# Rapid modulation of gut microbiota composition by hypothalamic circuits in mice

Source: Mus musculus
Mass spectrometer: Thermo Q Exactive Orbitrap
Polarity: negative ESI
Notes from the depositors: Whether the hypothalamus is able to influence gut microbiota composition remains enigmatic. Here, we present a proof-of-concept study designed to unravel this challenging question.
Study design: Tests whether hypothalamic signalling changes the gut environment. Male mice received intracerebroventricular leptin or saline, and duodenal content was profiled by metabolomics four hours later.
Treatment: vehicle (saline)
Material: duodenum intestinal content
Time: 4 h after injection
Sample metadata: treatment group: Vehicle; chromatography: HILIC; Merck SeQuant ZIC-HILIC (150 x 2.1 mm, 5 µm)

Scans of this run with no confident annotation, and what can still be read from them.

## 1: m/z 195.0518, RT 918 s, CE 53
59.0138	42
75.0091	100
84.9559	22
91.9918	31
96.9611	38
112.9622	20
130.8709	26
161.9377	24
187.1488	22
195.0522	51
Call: Best ion formula, uncertain: C6H11O7-. A better scan would help confirm this.

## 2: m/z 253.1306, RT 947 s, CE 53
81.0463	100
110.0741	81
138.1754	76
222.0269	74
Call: Best ion formula, uncertain: C11H17N4O3-.
Assigned peaks: 81.0463 C4H5N2-
Possible structures for C11H18N4O3 [M-H]- (probability): NCCCCC(=O)NC(Cc1cnc[nH]1)C(=O)O (in silico) (0.09); valylhistidine, CC(C)C(N)C(=O)NC(Cc1cnc[nH]1)C(=O)O (0.04); none of these (0.87)

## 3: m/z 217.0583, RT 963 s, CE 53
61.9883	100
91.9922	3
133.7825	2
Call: Best ion formula, uncertain: C6H9N4O5-.
